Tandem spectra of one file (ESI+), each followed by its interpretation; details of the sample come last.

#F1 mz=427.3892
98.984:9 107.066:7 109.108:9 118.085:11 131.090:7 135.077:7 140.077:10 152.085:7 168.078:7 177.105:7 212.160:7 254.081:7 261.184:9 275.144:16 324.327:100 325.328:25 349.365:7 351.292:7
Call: Best ion formula, uncertain: C25H51N2O3+. It comes off at 442 s.
Assigned peaks: 118.085 = C5H12NO2+ | 135.077 = C4H11N2O3+ | 324.327 = C21H42NO+
Possible structures for C25H50N2O3 [M+H]+ (probability): carboxymethyl-dimethyl-[3-(octadecanoylamino)propyl]azanium, CCCCCCCCCCCCCCCCCC(=O)NCCC[N+](C)(C)CC(=O)[O-], p=37% | CC(C)CCCCCCCCCCCCCCC(=O)NCCC[N+](C)(C)CC(=O)[O-], p=4% | none of these, p=59%

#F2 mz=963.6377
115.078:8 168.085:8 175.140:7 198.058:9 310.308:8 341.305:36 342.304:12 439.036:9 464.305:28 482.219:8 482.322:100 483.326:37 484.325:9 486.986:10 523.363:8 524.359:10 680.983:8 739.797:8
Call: Best ion formula, uncertain: C46H97N2O14P2+. A better scan would help confirm this. It comes off at 446 s.
Assigned peaks: 168.085 = C5H14NO5+ | 310.308 = C20H40NO+

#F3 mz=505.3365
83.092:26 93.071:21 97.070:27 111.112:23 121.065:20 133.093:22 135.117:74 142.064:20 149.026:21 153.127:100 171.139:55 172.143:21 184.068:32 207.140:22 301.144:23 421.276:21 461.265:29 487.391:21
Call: [M+H]+ of C26H48O9; probably Rha-C10-C10, CCCCCCCC(CC(=O)O)OC(=O)CC(CCCCCCC)OC1OC(C)C(O)C(O)C1O or a near isomer. Much of the strong signal is not assigned to this ion. It comes off at 451 s.

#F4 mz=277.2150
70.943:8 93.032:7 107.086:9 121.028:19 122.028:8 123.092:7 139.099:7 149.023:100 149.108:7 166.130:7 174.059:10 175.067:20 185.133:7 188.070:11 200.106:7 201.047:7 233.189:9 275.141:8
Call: Best ion formula, uncertain: C18H29O2+. Much of the strong signal is not assigned to this ion. It comes off at 456 s.

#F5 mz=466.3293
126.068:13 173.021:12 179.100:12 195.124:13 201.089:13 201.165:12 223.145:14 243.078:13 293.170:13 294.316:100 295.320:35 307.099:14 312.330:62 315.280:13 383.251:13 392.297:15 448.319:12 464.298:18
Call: The ion is C23H49NO6P+. It comes off at 460 s.

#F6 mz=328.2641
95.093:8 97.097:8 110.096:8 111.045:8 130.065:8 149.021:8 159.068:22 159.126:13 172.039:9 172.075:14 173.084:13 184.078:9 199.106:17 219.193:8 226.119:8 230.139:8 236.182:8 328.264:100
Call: The ion is C22H34NO+. A better scan would help confirm this. It comes off at 464 s.

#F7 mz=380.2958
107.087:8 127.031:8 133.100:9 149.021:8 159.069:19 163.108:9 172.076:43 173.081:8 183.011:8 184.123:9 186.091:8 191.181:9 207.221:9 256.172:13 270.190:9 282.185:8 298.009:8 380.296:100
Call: Best ion formula, uncertain: C26H38NO+. A better scan would help confirm this. It comes off at 495 s.

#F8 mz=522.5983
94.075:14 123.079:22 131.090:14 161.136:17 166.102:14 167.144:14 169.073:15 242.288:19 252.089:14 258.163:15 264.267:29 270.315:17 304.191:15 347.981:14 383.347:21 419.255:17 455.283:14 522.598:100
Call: Best ion formula, uncertain: C36H76N+. Much of the strong signal is not assigned to this ion. It comes off at 502 s.

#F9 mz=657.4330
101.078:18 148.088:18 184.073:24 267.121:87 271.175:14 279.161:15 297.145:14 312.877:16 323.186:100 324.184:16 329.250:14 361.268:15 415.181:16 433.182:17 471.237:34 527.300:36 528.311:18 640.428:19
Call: Likely formula C39H60O8 ([M+H]+, ion C39H61O8+). A better scan would help confirm this. It comes off at 505 s.
Assigned peaks: 148.088 = C10H12O+• | 184.073 = C9H12O4+• | 267.121 = C14H19O5+ | 323.186 = C18H27O5+ | 329.250 = C22H33O2+ | 433.182 = C23H29O8+ | 471.237 = C27H35O7+ | 527.300 = C31H43O7+ | 528.311 = C31H44O7+• | 640.428 = C39H60O7+•
Possible structures for C39H60O8 [M+H]+ (probability): CC(C)(C)c1cc(CCC(=O)OCC(CO)(CO)COC(=O)CCc2cc(C(C)(C)C)c(O)c(C(C)(C)C)c2)cc(C(C)(C)C)c1O, p=45% | CC(C)(C)c1cc(CCC(=O)OCC(C)(COC(=O)CCc2cc(C(C)(C)C)c(O)c(C(C)(C)C)c2)C(O)O)cc(C(C)(C)C)c1O, p=5% | none of these, p=50%

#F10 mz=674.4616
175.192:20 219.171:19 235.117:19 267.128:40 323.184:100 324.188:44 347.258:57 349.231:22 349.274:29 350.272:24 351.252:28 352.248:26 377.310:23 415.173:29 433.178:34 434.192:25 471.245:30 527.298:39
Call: Best ion formula, uncertain: C39H64NO8+. A better scan would help confirm this. It comes off at 509 s.

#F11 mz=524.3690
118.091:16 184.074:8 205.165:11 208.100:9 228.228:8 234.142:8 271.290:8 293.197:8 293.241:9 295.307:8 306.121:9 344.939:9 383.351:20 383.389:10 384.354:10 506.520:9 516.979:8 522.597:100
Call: Best ion formula, uncertain: C26H55NO7P+. A better scan would help confirm this. Much of the strong signal is not assigned to this ion. It comes off at 511 s.

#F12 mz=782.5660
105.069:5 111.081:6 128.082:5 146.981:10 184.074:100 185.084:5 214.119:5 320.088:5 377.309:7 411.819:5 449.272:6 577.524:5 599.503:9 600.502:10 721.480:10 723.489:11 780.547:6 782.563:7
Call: Likely formula C44H80NO8P ([M+H]+, ion C44H81NO8P+). Class: Glycerophospholipids. It comes off at 512 s.
Assigned peaks: 105.069 = C8H9+ | 111.081 = C7H11O+ | 214.119 = C7H21NO4P+ | 320.088 = C12H19NO7P+ | 599.503 = C39H67O4+ | 723.489 = C41H72O8P+ | 782.563 = precursor

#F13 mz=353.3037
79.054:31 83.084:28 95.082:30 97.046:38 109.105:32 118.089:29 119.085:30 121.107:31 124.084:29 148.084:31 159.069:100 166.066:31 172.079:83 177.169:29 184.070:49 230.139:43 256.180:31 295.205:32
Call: Fragments with one fitting formula: 119.085 C9H11+, 83.084 C6H11+, 79.054 C6H7+. It comes off at 515 s.

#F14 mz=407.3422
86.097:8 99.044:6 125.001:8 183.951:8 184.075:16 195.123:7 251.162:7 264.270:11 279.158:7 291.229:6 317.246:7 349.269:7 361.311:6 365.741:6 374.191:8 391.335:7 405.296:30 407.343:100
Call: Fragments with one fitting formula: 86.097 C5H12N+. It comes off at 522 s.

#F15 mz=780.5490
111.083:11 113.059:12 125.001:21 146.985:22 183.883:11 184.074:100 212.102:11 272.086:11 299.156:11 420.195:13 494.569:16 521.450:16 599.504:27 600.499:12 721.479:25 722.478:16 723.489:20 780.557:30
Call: A weak lead: PC 36:5, C44H78NO8P, [M+H]+. It comes off at 527 s.
Assigned peaks: 113.059 = C6H9O2+ | 125.001 = C2H6O4P+ | 146.985 = C4H4O4P+ | 494.569 = C34H72N+ | 599.504 = C39H67O4+ | 600.499 = C38H66NO4+ | 721.479 = C41H70O8P+ | 722.478 = C40H69NO8P+ | 723.489 = C41H72O8P+ | 780.557 = precursor

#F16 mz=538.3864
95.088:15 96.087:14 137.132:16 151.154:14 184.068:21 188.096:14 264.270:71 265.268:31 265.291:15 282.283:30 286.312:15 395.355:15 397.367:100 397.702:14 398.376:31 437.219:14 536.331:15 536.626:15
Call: Best ion formula, uncertain: C27H57NO7P+. It comes off at 529 s.

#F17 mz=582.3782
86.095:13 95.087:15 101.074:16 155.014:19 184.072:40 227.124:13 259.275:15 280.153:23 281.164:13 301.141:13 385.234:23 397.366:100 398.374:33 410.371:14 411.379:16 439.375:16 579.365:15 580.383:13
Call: A weak lead: PS O-22:0, C28H56NO9P, [M+H]+. It comes off at 532 s.
Assigned peaks: 86.095 = C5H12N+ | 184.072 = C5H15NO4P+ | 280.153 = C15H22NO4+ | 385.234 = C17H38O7P+ | 397.366 = C25H49O3+ | 439.375 = C27H51O4+

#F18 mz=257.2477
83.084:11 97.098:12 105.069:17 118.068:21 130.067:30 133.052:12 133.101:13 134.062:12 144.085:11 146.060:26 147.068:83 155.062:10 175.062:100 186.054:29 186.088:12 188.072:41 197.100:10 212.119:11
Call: Best ion formula, uncertain: C16H33O2+. Much of the strong signal is not assigned to this ion. It comes off at 540 s.

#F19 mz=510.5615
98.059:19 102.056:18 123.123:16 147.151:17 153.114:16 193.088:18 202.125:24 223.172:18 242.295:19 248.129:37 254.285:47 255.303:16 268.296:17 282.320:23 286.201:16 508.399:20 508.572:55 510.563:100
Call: Best ion formula, uncertain: C34H72NO+. A better scan would help confirm this. Much of the strong signal is not assigned to this ion. It comes off at 546 s.

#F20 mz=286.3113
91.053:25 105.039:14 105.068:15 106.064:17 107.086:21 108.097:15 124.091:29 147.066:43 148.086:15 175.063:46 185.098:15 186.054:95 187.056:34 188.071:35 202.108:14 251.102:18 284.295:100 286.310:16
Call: Unknown. It comes off at 547 s.

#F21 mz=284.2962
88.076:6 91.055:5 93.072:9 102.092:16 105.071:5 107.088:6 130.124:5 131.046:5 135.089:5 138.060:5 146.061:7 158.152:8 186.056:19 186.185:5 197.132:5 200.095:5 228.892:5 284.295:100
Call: The ion is C18H38NO+. A better scan would help confirm this. It comes off at 551 s.

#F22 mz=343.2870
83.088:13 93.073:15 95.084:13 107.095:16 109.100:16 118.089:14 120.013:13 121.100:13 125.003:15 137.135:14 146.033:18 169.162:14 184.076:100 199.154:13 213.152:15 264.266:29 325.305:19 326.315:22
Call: Unknown. It comes off at 556 s.

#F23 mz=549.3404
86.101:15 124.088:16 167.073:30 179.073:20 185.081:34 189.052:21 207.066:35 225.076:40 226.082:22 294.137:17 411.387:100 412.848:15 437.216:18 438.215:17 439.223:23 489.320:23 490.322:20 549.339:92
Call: Best ion formula, uncertain: C29H50NaO8+. A better scan would help confirm this. It comes off at 567 s.

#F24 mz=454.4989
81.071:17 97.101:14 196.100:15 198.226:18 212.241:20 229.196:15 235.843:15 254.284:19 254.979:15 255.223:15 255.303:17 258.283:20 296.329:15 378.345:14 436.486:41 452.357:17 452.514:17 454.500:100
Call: Best ion formula, uncertain: C30H64NO+. Much of the strong signal is not assigned to this ion. It comes off at 570 s.

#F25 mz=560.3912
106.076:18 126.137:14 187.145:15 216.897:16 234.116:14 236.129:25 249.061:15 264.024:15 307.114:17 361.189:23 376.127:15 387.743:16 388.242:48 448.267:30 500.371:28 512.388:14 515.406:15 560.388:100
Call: Best ion formula, uncertain: C31H55NNaO6+. A better scan would help confirm this. It comes off at 594 s.

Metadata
Sample origin: Pseudomonas aeruginosa
Instrument: maXis
Study design: Pseudomonas aeruginosa strains were grown as cultures with or without bicarbonate, and the agar medium was sampled at positions through its depth and width (3D sectioning) for metabolomics. The design compares several strains (PAO1, PA14, and two cystic fibrosis isolates) with and without bicarbonate, along with medium controls.
Strain: PACF09
Treatment: no bicarbonate (control)
Title: Bicarbonate and Pseudomonas 3D
